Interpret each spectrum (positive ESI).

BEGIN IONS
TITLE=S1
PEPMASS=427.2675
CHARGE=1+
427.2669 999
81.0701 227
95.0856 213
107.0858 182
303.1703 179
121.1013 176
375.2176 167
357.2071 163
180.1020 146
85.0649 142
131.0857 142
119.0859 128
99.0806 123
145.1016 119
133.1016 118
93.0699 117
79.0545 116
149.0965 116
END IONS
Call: Ion formula probably C21H40NaO7+. This ion alone may not settle the call. Confidence 0.53. Retention time: 236 s.
Peaks:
79.0545 C6H7+
81.0701 C6H9+
85.0649 C5H9O+
93.0699 C7H9+
95.0856 C7H11+
99.0806 C6H11O+
107.0858 C8H11+
119.0859 C9H11+
121.1013 C9H13+
131.0857 C10H11+
133.1016 C10H13+
145.1016 C11H13+
149.0965 C10H13O+
427.2669 precursor

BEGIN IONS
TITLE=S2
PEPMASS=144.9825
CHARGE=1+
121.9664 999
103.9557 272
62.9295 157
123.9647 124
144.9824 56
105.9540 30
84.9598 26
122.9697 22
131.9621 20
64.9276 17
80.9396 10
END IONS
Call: Reads as inorganic or metal-containing ion. Confidence 0.80. Retention time: 238 s.

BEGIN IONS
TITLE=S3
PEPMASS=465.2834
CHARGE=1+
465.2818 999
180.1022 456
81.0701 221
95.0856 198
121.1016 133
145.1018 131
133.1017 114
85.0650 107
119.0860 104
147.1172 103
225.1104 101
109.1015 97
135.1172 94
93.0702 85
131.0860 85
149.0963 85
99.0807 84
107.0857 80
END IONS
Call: Small ions: 149.0963 C10H13O+, 147.1172 C11H15+, 145.1018 C11H13+, 135.1172 C10H15+, 133.1017 C10H13+, 131.0860 C10H11+, 121.1016 C9H13+, 119.0860 C9H11+, 109.1015 C8H13+, 107.0857 C8H11+, 99.0807 C6H11O+, 95.0856 C7H11+, 93.0702 C7H9+, 85.0650 C5H9O+, 81.0701 C6H9+. Formula: undetermined. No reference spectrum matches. Retention time: 242 s.

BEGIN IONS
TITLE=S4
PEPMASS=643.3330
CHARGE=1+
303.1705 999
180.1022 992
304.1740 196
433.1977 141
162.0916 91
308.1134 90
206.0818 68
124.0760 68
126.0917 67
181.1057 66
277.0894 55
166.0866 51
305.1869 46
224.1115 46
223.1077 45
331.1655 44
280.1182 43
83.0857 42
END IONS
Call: Small ions: 166.0866 C9H12NO2+, 126.0917 C7H12NO+, 124.0760 C7H10NO+. Formula: undetermined. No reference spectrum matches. Retention time: 245 s.

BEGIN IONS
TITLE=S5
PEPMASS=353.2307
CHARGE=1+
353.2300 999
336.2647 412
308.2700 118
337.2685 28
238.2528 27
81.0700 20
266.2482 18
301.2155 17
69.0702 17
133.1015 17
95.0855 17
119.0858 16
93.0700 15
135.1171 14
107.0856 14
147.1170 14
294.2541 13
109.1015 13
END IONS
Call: Ion formula probably C18H34NaO5+. This scan alone may not settle the call. Retention time: 245 s.

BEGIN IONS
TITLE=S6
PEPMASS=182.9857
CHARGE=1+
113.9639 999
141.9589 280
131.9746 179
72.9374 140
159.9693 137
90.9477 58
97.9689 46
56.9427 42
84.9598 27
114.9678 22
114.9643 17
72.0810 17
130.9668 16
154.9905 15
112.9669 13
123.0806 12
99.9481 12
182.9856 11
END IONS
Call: Reads as inorganic or metal-containing ion. Confidence 0.80. Retention time: 246 s.

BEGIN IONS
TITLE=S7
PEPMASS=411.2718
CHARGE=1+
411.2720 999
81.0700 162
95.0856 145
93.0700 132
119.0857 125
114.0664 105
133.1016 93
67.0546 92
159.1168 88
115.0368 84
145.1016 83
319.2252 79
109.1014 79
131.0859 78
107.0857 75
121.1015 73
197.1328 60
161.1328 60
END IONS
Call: Small ions: 161.1328 C12H17+, 159.1168 C12H15+, 145.1016 C11H13+, 133.1016 C10H13+, 131.0859 C10H11+, 121.1015 C9H13+, 119.0857 C9H11+, 114.0664 C4H8N3O+, 109.1014 C8H13+, 107.0857 C8H11+, 95.0856 C7H11+, 93.0700 C7H9+, 81.0700 C6H9+, 67.0546 C5H7+. Ranked ion formulas (unconfirmed): C19H35N6O4+ 0.23. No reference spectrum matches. Retention time: 250 s.

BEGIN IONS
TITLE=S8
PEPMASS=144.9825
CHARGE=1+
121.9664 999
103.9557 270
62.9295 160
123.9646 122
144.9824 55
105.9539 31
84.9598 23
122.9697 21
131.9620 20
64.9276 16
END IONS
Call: Reads as inorganic or metal-containing ion. Confidence 0.80. Retention time: 250 s.

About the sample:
Species: Homo sapiens
MS platform: Q Exactive
Preparation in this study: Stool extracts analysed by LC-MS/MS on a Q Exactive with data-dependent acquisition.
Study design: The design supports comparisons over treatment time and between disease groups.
Material: feces
Clinical group: ulcerative colitis
Time: week 14
Title: Untargeted Metabolomics Samples UCSD
Accession: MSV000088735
